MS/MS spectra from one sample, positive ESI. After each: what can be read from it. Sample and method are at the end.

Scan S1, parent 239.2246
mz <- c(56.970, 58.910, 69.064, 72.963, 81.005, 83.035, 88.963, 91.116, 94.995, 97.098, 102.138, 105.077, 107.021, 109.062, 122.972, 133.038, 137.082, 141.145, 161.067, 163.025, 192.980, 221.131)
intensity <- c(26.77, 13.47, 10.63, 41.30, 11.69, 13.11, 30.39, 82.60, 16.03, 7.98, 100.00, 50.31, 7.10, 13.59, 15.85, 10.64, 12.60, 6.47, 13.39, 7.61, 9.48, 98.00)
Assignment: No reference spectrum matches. No formula scored well. Eluted at 3098 s.

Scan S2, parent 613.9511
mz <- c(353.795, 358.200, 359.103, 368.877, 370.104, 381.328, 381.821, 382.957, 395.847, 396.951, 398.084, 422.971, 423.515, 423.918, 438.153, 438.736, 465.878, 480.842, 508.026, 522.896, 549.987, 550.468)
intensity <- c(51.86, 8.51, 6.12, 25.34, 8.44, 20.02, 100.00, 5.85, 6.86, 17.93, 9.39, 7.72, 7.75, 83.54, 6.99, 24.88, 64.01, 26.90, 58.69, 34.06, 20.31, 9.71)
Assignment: Reads as inorganic or metal-containing ion. Confidence 0.65. Eluted at 3108 s.

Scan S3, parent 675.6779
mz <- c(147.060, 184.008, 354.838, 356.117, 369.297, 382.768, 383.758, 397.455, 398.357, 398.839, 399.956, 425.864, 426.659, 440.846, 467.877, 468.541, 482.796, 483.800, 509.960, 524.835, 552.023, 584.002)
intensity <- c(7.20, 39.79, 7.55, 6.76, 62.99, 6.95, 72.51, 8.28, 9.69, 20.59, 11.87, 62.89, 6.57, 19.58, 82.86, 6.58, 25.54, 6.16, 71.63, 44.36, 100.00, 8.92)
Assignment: Reads as inorganic or metal-containing ion. Confidence 0.65. Eluted at 3125 s.

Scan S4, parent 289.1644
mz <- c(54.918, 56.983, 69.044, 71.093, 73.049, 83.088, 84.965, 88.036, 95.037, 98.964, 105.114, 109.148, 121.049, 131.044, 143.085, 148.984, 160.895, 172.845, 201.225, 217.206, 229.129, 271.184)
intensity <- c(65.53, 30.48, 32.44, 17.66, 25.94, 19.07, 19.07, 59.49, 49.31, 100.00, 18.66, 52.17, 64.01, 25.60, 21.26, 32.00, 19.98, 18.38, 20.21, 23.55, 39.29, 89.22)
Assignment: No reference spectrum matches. No formula scored well. Eluted at 3101 s.

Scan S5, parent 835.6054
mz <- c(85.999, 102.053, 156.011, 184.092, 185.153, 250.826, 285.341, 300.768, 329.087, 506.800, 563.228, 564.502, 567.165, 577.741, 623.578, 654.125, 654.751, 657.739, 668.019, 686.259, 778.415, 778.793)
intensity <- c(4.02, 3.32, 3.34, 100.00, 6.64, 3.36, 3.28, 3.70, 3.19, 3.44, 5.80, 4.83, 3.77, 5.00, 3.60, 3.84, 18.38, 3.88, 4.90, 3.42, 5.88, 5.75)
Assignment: Tentative composition C48H85NO8P+. The selected precursor is its M+1 isotope peak. Eluted at 3095 s.

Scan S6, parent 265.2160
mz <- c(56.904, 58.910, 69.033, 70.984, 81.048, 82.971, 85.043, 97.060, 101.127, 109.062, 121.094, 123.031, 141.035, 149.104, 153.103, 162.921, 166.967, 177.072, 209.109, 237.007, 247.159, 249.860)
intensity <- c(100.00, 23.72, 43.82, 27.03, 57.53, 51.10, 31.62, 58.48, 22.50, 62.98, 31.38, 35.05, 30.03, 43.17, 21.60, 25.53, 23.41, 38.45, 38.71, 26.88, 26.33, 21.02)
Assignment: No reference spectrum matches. No formula scored well. Eluted at 3121 s.

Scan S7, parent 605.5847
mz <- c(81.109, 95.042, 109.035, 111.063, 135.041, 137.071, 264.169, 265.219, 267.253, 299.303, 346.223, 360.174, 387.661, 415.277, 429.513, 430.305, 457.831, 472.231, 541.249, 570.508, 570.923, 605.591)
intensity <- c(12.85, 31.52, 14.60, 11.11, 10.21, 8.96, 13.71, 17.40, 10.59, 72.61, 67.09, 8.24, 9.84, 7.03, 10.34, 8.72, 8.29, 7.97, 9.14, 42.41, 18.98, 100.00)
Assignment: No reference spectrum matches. No formula scored well. Eluted at 3125 s.

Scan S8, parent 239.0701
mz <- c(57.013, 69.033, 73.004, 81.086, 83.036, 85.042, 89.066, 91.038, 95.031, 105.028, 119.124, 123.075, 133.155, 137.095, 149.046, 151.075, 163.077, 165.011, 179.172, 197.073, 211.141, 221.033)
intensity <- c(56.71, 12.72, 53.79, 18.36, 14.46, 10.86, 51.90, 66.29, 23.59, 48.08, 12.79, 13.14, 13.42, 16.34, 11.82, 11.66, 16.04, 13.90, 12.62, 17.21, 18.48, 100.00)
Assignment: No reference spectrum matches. No formula scored well. Eluted at 3093 s.

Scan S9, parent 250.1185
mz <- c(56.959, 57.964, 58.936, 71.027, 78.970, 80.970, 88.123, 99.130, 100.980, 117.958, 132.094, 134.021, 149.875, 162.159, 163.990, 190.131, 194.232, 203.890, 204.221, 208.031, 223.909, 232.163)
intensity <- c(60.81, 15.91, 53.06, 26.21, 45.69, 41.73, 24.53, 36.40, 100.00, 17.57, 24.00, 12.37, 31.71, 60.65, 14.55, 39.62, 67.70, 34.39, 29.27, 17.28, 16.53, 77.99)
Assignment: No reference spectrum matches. No formula scored well. Eluted at 3106 s.

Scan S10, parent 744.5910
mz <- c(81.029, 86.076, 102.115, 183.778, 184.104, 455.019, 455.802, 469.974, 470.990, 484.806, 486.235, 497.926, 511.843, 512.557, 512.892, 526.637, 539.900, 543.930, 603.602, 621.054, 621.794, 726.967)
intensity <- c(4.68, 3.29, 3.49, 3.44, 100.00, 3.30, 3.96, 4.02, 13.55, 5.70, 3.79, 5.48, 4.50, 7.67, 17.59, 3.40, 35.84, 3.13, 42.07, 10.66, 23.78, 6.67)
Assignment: Tentative composition C42H83NO7P+. This scan alone may not settle the call. Some main peaks are unassigned, so the spectrum may be mixed. Eluted at 3123 s.

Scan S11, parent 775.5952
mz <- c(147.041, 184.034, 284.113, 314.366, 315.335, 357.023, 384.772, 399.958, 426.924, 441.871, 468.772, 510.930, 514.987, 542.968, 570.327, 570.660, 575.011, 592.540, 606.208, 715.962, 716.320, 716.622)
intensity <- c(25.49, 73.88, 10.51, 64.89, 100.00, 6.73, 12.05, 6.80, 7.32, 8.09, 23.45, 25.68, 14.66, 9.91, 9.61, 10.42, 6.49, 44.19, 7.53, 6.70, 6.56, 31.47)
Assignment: Probably PC 34:2, C42H80NO8P, as [M+NH4]+. Eluted at 3096 s.

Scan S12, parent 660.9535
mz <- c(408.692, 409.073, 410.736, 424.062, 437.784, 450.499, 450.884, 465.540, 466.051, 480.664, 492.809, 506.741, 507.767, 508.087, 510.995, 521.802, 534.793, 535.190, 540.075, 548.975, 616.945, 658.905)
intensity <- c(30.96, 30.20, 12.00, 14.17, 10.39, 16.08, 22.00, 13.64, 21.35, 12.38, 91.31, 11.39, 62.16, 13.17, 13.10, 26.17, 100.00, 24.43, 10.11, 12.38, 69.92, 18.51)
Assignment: Reads as inorganic or metal-containing ion. Confidence 0.65. Eluted at 3110 s.

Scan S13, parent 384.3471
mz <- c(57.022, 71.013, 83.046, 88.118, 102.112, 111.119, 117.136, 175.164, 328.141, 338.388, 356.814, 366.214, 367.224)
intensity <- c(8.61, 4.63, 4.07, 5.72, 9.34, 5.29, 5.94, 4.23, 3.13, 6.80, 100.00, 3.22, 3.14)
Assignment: Tentative composition C23H46NO3+. Some main peaks are unassigned, so the spectrum may be mixed. Eluted at 3094 s.

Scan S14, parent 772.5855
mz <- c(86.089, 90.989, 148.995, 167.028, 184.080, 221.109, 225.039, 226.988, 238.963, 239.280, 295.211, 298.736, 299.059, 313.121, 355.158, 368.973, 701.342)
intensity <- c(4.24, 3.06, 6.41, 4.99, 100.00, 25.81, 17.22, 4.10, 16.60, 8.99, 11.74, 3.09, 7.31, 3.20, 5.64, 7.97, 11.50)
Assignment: Tentative composition C43H83NO8P+. Eluted at 3099 s.

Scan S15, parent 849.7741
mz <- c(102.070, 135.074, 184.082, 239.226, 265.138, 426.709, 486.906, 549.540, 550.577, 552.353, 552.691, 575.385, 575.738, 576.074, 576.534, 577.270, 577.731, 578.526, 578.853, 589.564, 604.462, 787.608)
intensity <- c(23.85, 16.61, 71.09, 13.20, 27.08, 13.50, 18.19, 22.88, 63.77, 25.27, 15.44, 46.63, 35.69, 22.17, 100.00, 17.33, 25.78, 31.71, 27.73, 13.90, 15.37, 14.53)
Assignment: Tentative composition C53H102NO6+. The selected precursor is its M+1 isotope peak. Eluted at 3101 s.

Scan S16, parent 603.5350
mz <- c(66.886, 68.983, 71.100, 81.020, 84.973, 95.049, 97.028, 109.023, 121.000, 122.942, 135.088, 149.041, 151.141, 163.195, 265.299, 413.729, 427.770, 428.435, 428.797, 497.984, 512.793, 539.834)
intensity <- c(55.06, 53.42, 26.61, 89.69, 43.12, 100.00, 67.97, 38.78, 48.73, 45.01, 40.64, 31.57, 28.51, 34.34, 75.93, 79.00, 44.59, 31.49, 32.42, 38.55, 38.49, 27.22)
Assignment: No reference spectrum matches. No formula scored well. Eluted at 3107 s.

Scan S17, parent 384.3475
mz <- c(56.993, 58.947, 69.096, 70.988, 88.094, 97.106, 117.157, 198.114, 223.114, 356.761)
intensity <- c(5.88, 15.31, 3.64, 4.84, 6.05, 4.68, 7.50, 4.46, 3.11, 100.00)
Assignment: Tentative composition C23H46NO3+. Some main peaks are unassigned, so the spectrum may be mixed. Eluted at 3119 s.

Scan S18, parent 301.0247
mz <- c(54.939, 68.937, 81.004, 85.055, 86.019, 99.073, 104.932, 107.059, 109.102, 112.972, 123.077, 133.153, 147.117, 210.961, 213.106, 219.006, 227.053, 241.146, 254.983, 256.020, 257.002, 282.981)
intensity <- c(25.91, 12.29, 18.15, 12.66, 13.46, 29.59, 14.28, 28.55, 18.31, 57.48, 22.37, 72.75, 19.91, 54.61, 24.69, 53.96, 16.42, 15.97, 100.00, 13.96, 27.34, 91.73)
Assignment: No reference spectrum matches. No formula scored well. Neutral losses: C2H6O to 254.983. Eluted at 3106 s.

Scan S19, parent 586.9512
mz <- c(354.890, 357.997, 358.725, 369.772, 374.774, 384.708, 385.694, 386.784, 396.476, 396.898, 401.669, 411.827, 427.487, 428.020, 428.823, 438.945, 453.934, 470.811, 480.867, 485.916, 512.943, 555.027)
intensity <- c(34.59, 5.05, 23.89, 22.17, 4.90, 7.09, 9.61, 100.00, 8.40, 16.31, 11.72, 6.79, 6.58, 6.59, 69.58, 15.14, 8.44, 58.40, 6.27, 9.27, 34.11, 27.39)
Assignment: Reads as inorganic or metal-containing ion. Confidence 0.65. Eluted at 3097 s.

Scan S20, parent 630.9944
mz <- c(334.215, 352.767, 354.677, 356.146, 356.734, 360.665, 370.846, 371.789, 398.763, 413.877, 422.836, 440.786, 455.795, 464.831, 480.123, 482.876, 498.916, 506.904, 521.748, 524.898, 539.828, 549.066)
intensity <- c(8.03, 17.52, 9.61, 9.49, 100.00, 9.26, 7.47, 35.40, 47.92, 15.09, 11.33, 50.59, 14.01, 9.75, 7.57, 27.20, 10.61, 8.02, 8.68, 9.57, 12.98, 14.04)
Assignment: Reads as inorganic or metal-containing ion. Confidence 0.65. Eluted at 3096 s.

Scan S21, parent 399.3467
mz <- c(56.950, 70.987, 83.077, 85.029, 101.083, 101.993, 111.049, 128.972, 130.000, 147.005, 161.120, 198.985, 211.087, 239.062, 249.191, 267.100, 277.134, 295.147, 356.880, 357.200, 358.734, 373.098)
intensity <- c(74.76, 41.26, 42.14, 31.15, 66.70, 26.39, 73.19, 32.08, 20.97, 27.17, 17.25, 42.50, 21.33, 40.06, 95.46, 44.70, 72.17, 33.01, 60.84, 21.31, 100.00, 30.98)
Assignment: Tentative composition C24H47O4+. This scan alone may not settle the call. Some main peaks are unassigned, so the spectrum may be mixed. Eluted at 3093 s.

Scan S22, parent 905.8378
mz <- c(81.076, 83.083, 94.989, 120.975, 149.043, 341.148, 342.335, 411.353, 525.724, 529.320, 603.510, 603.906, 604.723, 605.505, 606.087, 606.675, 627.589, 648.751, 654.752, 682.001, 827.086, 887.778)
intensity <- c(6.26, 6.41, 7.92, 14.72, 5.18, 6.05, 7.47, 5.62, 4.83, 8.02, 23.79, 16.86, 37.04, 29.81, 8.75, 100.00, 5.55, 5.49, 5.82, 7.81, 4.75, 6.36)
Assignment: Tentative composition C57H110NO6+. The selected precursor is its M+1 isotope peak. Eluted at 3119 s.

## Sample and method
Species: Homo sapiens
Instrument: Orbitrap Eclipse
Study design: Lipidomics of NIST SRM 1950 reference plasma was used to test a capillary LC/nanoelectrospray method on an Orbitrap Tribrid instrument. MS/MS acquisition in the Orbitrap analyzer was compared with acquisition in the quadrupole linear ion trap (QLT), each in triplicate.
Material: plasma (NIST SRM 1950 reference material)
Method: MS/MS in quadrupole linear ion trap
Study: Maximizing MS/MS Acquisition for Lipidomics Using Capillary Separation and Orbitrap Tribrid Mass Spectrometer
Tags: lipidomics, nanoLC, tribrid instrument
